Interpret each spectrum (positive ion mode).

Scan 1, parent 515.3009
95.0849 6 C7H11+
107.0850 4 C8H11+
109.1006 8 C8H13+
119.0852 5 C9H11+
121.1012 4 C9H13+
133.1006 7 C10H13+
135.1159 4 C10H15+
145.1008 8 C11H13+
147.1164 12 C11H15+
159.1163 8 C12H15+
161.1319 10 C12H17+
171.1168 4 C13H15+
173.1322 8 C13H17+
175.1477 5 C13H19+
187.1483 5 C14H19+
193.1212 4 C12H17O2+
199.1474 16 C15H19+
201.1638 5 C15H21+
213.1637 6 C16H21+
227.1790 13 C17H23+
233.1531 4 C15H21O2+
245.1531 8 C16H21O2+
255.2105 100 C19H27+
273.2213 10 C19H29O+
283.2043 7 C20H27O+
301.2165 24
Tentative composition C30H43O7+. Estimated probability 0.83. Elutes at 669 s.

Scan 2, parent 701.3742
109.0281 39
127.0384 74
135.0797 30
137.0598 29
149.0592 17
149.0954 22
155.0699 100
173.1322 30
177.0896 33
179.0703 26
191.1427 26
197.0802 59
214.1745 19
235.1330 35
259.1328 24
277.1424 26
Fragments with one fitting formula: 173.1322 C13H17+, 155.0699 C8H11O3+, 149.0954 C10H13O+, 137.0598 C8H9O2+, 135.0797 C9H11O+, 127.0384 C6H7O3+, 109.0281 C6H5O2+. Elutes at 570 s.

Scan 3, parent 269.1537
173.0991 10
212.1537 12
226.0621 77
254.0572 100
The ion is C18H21O2+. This ion alone may not settle the call. Elutes at 652 s.

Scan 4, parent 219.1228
113.0592 100 C6H9O2+
117.0690 5 C9H9+
145.1000 4
174.0670 11
203.1425 7
Ion C10H19O5+, likely [M+H]+ of C10H18O5; structure open. Estimated probability 0.85. Elutes at 588 s.

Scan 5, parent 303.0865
121.1007 4
137.0229 100 C7H5O3+
153.0179 17 C7H5O4+
171.0282 6 C7H7O5+
175.1477 5
177.0542 10 C10H9O3+
201.1272 7
229.1217 6
233.1534 23
257.2265 9
261.1483 5
Ion C16H15O6+, likely [M+H]+ of C16H14O6; structure open. Estimated probability 0.82. Elutes at 625 s.

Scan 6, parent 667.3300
147.0433 12 C9H7O2+
505.2763 100 C26H42NaO8+
667.3309 11 precursor
Tentative composition C32H52NaO13+. Estimated probability 0.73. Elutes at 668 s.

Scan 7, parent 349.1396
103.0537 4 C8H7+
131.0487 100 C9H7O+
202.0862 11 C12H12NO2+
Tentative composition C17H21N2O6+. Estimated probability 0.88. Elutes at 587 s.

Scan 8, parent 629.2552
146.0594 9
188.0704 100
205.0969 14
Candidate ion formulas, none certain: C28H41N2O14+ (score 0.57, explains 86%). Assuming C28H41N2O14+: assigned ions: 205.0969 C11H13N2O2+, 188.0704 C11H10NO2+, 146.0594 C9H8NO+. Elutes at 226 s.

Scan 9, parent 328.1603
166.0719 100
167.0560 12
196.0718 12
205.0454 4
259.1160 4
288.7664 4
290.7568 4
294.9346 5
Fragments with one fitting formula: 167.0560 C6H7N4O2+, 166.0719 C6H8N5O+. Elutes at 160 s.

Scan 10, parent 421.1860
133.1006 100 C10H13+
137.0958 50 C9H13O+
161.1958 41
191.1431 86 C13H19O+
256.9225 38
Tentative composition C22H29O8+. Estimated probability 0.90. Elutes at 602 s.

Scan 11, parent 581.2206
173.1320 6 C13H17+
187.1112 5 C13H15O+
224.9698 4
251.1773 4
269.1891 14 C19H25O+
285.0951 6 C13H17O7+
287.0724 6 C10H16NaO8+
287.2006 12 C19H27O2+
347.0952 100 C14H19O10+
581.2253 5 precursor
Tentative composition C26H38NaO13+. Estimated probability 0.74. Elutes at 599 s.
Structure candidates for C26H38O13 [M+Na]+, most likely first: CC=CC#CC#CC(O)C(C=CCCCO)OC1OC(COC2OC(CO)C(O)C(O)C2O)C(O)C(O)C1O 0.14; not listed 0.86

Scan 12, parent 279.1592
85.0648 69 C5H9O+
93.0699 25 C7H9+
95.0855 25 C7H11+
105.0700 33 C8H9+
107.0856 27 C8H11+
111.0805 16 C7H11O+
119.0860 24 C9H11+
123.0806 100 C8H11O+
131.0859 55 C10H11+
133.1016 33 C10H13+
135.0807 26 C9H11O+
137.0602 22 C8H9O2+
145.1013 28 C11H13+
147.1174 20
149.0966 62 C10H13O+
157.1012 16 C12H13+
159.0810 37
159.1174 24
161.0604 14
161.0964 15 C11H13O+
163.0758 25 C10H11O2+
173.0969 20
173.1330 42
175.1122 14 C12H15O+
177.0914 42 C11H13O2+
179.0709 22
187.1123 17
187.1483 17 C14H19+ loss of C2H4O4
189.1279 15
191.1443 19
197.1326 21 C15H17+ loss of CH6O4
205.0864 14
215.1441 64
219.1026 23
233.1548 28
243.1394 20
Tentative composition C16H23O4+. The call may need more than this one scan. Estimated probability 0.53. Elutes at 620 s.

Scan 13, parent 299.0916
256.0727 19 C15H12O4+•
284.0677 100 C16H12O5+•
299.0911 55 precursor
Ion C17H15O5+, likely [M+H]+ of C17H14O5; structure open. Estimated probability 0.77. Elutes at 580 s.
Structure candidates for C17H14O5 [M+H]+, most likely first: Apigenin dimethyl ether, COc1ccc(-c2cc(=O)c3c(O)cc(OC)cc3o2)cc1 0.10; COc1ccc(-c2coc3cc(OC)cc(O)c3c2=O)cc1 0.05; 5,6-dihydroxy-2-(4-methoxyphenyl)-7-methylchromen-4-one, COc1ccc(-c2cc(=O)c3c(O)c(O)c(C)cc3o2)cc1 0.03; COc1cccc(-c2cc(=O)c3c(O)cc(OC)cc3o2)c1 0.03; not listed 0.79

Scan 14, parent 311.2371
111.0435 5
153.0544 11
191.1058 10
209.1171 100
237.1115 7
Fragments with one fitting formula: 111.0435 C6H7O2+. Elutes at 847 s.

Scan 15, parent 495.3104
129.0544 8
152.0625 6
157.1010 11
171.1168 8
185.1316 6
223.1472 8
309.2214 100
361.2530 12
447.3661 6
Fragments with one fitting formula: 171.1168 C13H15+, 157.1010 C12H13+, 129.0544 C6H9O3+. Elutes at 901 s.

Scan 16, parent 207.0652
91.0538 37 C7H7+
93.0695 14 C7H9+
95.0487 8 C6H7O+
95.0851 100
100.1269 4
105.0693 26 C8H9+
107.0852 20 C8H11+ loss of C3O4
119.0487 30 C8H7O+ loss of C3H4O3
119.0851 36 C9H11+ loss of C2O4
121.0645 9 C8H9O+ loss of C3H2O3
121.1006 21
123.0799 28 C8H11O+ loss of C3O3
129.0688 7 C10H9+ loss of CH2O4
131.0856 6
133.1008 12
145.1007 6
147.0436 19 C9H7O2+ loss of C2H4O2
147.0800 13
147.1163 9
149.0231 6 C8H5O3+ loss of C3H6O
149.0955 26
151.0757 6 C9H11O2+ loss of C2O2
156.0927 7
161.0945 5
161.1313 11
165.1270 6
174.1048 8
The ion is C11H11O4+. Estimated probability 0.97. Elutes at 475 s.

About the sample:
Sample origin: Sorghum bicolor
Acquired on: Orbitrap Fusion
Run details: strain: accession PI29; method: HSS T3 reversed-phase LC, positive ESI, Orbitrap Fusion; material: root
Project: Sorghum Root Metabolomics
Tags: Sorghum, root, plant
